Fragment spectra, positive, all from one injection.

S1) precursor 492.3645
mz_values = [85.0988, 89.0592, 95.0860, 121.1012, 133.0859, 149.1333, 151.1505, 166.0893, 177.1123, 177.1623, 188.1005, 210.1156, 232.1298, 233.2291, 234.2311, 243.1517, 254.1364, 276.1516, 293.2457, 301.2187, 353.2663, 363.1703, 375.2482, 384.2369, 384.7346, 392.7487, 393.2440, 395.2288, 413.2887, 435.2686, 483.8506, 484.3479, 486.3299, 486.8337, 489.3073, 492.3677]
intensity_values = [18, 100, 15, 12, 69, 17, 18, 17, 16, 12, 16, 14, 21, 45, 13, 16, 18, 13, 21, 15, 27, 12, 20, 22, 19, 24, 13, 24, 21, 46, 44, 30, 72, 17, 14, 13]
Fragments with one fitting formula: 133.0859 C6H13O3+, 121.1012 C9H13+, 95.0860 C7H11+, 89.0592 C4H9O2+. RT 6.8 min.

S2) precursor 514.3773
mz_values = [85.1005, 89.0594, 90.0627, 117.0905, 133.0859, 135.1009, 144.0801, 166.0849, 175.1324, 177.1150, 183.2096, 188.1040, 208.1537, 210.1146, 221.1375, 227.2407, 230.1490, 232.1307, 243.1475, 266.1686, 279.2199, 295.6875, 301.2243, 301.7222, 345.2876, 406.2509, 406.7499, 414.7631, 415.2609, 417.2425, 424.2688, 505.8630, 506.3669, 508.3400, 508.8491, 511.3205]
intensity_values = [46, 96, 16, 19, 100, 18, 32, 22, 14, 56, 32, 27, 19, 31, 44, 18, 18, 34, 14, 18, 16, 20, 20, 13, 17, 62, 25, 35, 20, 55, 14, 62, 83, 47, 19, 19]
Fragments with one fitting formula: 144.0801 C10H10N+, 135.1009 C6H15O3+, 89.0594 C4H9O2+, 85.1005 C6H13+. RT 6.8 min.

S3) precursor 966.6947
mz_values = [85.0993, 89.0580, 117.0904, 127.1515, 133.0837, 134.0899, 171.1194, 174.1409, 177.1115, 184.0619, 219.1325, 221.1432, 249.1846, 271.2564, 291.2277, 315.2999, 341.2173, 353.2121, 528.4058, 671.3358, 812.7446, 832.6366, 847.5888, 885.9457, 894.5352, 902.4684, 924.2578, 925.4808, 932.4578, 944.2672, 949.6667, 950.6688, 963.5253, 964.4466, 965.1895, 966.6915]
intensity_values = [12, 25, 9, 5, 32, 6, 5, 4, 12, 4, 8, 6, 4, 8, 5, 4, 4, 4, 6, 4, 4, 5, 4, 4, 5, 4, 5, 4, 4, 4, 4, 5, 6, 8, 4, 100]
Best ion formula, uncertain: C47H100NO18+. RT 6.8 min.

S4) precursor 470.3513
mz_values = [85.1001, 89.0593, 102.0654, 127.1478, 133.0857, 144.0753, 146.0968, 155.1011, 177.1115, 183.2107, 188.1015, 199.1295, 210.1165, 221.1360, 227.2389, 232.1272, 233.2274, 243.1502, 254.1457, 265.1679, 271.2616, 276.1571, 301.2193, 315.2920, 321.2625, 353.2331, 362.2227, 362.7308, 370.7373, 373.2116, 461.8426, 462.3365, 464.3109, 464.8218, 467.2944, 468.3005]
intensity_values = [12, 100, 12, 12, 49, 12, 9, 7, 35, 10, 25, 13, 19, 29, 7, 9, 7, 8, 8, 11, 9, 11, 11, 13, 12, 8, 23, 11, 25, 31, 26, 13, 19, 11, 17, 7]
Fragments with one fitting formula: 146.0968 C10H12N+, 127.1478 C9H19+, 102.0654 C3H8N3O+, 89.0593 C4H9O2+, 85.1001 C6H13+. RT 6.9 min.

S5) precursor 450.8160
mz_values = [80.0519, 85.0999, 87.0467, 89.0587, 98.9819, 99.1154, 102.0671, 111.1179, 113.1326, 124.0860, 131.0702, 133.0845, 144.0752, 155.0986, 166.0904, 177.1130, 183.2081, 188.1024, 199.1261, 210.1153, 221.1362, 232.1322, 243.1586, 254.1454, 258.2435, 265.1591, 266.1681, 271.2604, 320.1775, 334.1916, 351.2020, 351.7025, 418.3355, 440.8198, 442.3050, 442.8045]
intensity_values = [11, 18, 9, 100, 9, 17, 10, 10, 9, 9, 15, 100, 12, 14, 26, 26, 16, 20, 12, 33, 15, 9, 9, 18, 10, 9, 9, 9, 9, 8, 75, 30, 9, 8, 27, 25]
Fragments with one fitting formula: 124.0860 C6H10N3+, 113.1326 C8H17+, 89.0587 C4H9O2+. RT 6.9 min.

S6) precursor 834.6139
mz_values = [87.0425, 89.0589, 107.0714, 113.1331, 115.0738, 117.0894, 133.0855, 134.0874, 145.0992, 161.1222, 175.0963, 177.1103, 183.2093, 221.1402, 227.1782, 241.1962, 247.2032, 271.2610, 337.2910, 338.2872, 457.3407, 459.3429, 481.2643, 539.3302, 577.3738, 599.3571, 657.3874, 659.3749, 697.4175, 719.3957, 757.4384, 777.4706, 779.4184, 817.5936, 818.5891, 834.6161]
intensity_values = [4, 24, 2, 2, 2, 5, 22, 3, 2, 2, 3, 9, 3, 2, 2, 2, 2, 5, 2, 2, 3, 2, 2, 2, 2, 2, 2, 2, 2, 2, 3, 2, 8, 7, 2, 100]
Best ion formula, uncertain: C41H88NO15+. This scan alone may not settle the call. (p = 0.73). RT 6.9 min.
Peaks:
834.6161 C41H88NO15+ precursor
271.2610 C17H35O2+
227.1782 C17H23+
183.2093 C13H27+
175.0963 C8H15O4+
133.0855 C6H13O3+
113.1331 C8H17+
89.0589 C4H9O2+
Possible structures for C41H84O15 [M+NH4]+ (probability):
CCCCCCCCCCCCCOCCOCCOCCOCCOCCOCCOCCOCCOCCOCCOCCOCCOCCOCCO, p=19%
something else, p=81%

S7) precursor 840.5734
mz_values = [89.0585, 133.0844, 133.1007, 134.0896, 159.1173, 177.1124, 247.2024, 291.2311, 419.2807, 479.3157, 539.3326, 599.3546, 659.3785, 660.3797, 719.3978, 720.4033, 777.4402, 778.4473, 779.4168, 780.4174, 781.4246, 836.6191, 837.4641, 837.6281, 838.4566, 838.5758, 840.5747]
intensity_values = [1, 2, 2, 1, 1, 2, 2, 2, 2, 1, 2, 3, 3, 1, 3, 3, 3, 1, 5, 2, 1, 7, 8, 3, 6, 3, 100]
Best ion formula, uncertain: C44H84NNaO10P+. Another ion of the same compound would help confirm this. RT 6.9 min.

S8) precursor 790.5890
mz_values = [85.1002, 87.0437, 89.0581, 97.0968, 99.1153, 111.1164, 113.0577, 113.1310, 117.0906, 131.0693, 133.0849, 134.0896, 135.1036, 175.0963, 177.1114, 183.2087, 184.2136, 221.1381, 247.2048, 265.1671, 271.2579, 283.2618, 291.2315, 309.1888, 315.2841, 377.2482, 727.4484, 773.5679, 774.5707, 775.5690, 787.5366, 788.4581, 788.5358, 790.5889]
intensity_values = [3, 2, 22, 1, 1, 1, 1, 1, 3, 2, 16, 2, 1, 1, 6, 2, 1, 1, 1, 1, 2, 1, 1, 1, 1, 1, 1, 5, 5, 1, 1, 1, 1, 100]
Composition C39H84NO14+; not identified further. This scan alone may not settle the call. RT 6.9 min.

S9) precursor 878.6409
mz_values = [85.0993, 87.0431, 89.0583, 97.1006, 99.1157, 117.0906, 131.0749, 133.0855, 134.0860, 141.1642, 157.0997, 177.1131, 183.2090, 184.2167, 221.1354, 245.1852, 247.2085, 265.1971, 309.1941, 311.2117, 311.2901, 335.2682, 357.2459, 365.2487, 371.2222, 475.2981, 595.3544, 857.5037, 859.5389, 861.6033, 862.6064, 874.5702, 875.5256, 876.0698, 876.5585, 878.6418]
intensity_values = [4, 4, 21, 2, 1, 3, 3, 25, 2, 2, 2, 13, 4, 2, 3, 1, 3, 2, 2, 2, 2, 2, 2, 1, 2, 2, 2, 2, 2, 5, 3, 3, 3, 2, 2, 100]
Best ion formula, uncertain: C43H92NO16+. This scan alone may not settle the call. RT 6.9 min.

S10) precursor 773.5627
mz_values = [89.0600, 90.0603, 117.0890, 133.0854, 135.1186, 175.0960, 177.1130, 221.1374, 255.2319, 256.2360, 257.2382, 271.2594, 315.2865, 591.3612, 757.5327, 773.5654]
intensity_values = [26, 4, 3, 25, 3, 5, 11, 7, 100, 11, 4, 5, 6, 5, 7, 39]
Likely formula C39H80O14 ([M+H]+, ion C39H81O14+). (p = 0.73). RT 6.9 min.
Peaks:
773.5654 C39H81O14+ precursor
757.5327 C38H77O14+ (CH4 lost)
591.3612 C26H55O14+
255.2319 C16H31O2+
221.1374 C10H21O5+
175.0960 C8H15O4+
133.0854 C6H13O3+
89.0600 C4H9O2+
Possible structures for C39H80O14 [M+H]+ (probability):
CCCCCCCCCCCCCOCCOCCOCCOCCOCCOCCOCCOCCOCCOCCOCCOCCOCCO, p=38%
something else, p=62%

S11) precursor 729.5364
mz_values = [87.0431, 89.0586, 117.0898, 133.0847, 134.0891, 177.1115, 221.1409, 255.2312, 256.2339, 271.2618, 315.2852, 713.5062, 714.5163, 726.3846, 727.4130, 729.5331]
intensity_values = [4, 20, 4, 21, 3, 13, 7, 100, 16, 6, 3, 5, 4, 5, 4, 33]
Likely formula C37H76O13 ([M+H]+, ion C37H77O13+). Class: Organooxygen compounds. (p = 0.72). RT 6.9 min.
Peaks:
729.5331 C37H77O13+ precursor
713.5062 C36H73O13+ (CH4 lost)
271.2618 C17H35O2+
255.2312 C16H31O2+
133.0847 C6H13O3+
89.0586 C4H9O2+
87.0431 C4H7O2+
Possible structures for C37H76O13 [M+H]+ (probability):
CCCCCCCCCCCCCOCCOCCOCCOCCOCCOCCOCCOCCOCCOCCOCCOCCO, p=30%
something else, p=70%

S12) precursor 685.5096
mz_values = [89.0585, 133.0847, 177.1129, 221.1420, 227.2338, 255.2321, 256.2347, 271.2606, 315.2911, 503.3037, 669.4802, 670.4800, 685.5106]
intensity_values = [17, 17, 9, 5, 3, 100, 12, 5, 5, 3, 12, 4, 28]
Likely formula C35H72O12 ([M+H]+, ion C35H73O12+). Class: Organooxygen compounds. (p = 0.80). RT 7.0 min.
Peaks:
685.5106 C35H73O12+ precursor
669.4802 C34H69O12+ (CH4 lost)
255.2321 C16H31O2+
133.0847 C6H13O3+
89.0585 C4H9O2+
Possible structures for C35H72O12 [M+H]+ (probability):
CCCCCCCCCCCCCOCCOCCOCCOCCOCCOCCOCCOCCOCCOCCOCCO, p=32%
something else, p=68%

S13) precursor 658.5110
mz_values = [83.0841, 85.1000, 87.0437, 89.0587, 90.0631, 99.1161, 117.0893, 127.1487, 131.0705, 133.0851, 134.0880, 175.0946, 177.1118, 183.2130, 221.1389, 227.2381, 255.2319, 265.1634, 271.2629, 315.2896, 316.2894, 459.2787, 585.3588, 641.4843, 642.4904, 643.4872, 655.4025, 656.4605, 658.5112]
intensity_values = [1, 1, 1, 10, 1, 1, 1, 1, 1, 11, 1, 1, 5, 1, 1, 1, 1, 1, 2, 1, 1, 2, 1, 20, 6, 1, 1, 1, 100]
[M+NH4]+ of C33H68O11; a weak lead is C13-Alcohol-10-ethoxylate, CCCCCCCCCCCCCOCCOCCOCCOCCOCCOCCOCCOCCOCCOCCO or something close to it. Class: Organooxygen compounds. (p = 0.52). RT 7.0 min.
Peaks:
658.5112 C33H72NO11+ precursor
641.4843 C33H69O11+ (NH3 lost)
459.2787 C20H43O11+
315.2896 C19H39O3+
271.2629 C17H35O2+
265.1634 C12H25O6+
255.2319 C16H31O2+
221.1389 C10H21O5+
133.0851 C6H13O3+
131.0705 C6H11O3+
127.1487 C9H19+
89.0587 C4H9O2+
85.1000 C6H13+
Possible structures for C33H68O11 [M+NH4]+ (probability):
C13-Alcohol-10-ethoxylate, CCCCCCCCCCCCCOCCOCCOCCOCCOCCOCCOCCOCCOCCOCCO, p=40%
CC(C)CCCCCCCCCCOCCOCCOCCOCCOCCOCCOCCOCCOCCOCCO, p=7%
something else, p=53%

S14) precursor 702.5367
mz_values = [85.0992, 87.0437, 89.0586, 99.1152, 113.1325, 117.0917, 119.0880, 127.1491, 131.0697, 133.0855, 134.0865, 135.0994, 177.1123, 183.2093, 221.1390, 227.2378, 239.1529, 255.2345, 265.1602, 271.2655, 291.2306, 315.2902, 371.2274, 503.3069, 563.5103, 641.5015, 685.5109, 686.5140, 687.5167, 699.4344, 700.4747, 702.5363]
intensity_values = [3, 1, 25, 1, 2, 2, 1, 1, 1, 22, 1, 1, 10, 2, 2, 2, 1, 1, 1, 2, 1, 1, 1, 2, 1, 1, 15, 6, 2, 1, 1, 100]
[M+NH4]+ of C35H72O12; a weak lead is CCCCCCCCCCCCCOCCOCCOCCOCCOCCOCCOCCOCCOCCOCCOCCO or something close to it. Class: Organooxygen compounds. (p = 0.52). RT 7.0 min.
Peaks:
702.5363 C35H76NO12+ precursor
685.5109 C35H73O12+ (NH3 lost)
503.3069 C22H47O12+
315.2902 C19H39O3+
227.2378 C15H31O+
221.1390 C10H21O5+
183.2093 C13H27+
133.0855 C6H13O3+
117.0917 C6H13O2+
113.1325 C8H17+
89.0586 C4H9O2+
87.0437 C4H7O2+
Possible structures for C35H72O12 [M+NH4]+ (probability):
CCCCCCCCCCCCCOCCOCCOCCOCCOCCOCCOCCOCCOCCOCCOCCO, p=41%
CC(C)CCCCCCCCCCOCCOCCOCCOCCOCCOCCOCCOCCOCCOCCOCCO, p=7%
something else, p=52%

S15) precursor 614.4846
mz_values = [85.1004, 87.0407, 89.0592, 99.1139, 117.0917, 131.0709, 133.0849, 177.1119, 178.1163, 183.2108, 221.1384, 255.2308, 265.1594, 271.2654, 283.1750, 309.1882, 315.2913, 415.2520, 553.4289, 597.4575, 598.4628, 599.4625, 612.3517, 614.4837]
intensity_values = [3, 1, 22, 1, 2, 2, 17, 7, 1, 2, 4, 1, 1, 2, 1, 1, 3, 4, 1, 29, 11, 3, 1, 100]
[M+NH4]+ of C31H64O10; a weak lead is CCCCCCCCCCCCCOCCOCCOCCOCCOCCOCCOCCOCCOCCO or something close to it. Class: Organooxygen compounds. (p = 0.51). RT 7.0 min.
Peaks:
614.4837 C31H68NO10+ precursor
597.4575 C31H65O10+ (NH3 lost)
415.2520 C18H39O10+
315.2913 C22H37N+•
255.2308 C16H31O2+
221.1384 C10H21O5+
183.2108 C13H27+
133.0849 C6H13O3+
131.0709 C6H11O3+
117.0917 C6H13O2+
89.0592 C4H9O2+
85.1004 C6H13+
Possible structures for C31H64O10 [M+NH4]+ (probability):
CCCCCCCCCCCCCOCCOCCOCCOCCOCCOCCOCCOCCOCCO, p=37%
CC(C)CCCCCCCCCCOCCOCCOCCOCCOCCOCCOCCOCCOCCO, p=6%
CCCCCCCCCCC(C)COCCOCCOCCOCCOCCOCCOCCOCCOCCO, p=4%
something else, p=53%

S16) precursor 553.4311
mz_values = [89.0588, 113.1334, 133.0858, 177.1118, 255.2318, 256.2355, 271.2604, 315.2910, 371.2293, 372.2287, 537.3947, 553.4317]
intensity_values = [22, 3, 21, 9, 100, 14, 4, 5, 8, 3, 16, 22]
Likely formula C29H60O9 ([M+H]+, ion C29H61O9+). Class: Organooxygen compounds. This scan alone may not settle the call. (p = 0.90). RT 7.0 min.
Peaks:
553.4317 C29H61O9+ precursor
255.2318 C16H31O2+
133.0858 C6H13O3+
89.0588 C4H9O2+
Possible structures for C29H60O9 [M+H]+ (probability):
CCCCCCCCCCCCCOCCOCCOCCOCCOCCOCCOCCOCCO, p=32%
CC(C)CCCCCCCCCCOCCOCCOCCOCCOCCOCCOCCOCCO, p=4%
something else, p=64%

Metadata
Species: Homo sapiens
Acquired on: maXis
Study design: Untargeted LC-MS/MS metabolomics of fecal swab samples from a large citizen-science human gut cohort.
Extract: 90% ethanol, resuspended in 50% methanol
Material: feces
Study: AmericanGut3K dataset
MassIVE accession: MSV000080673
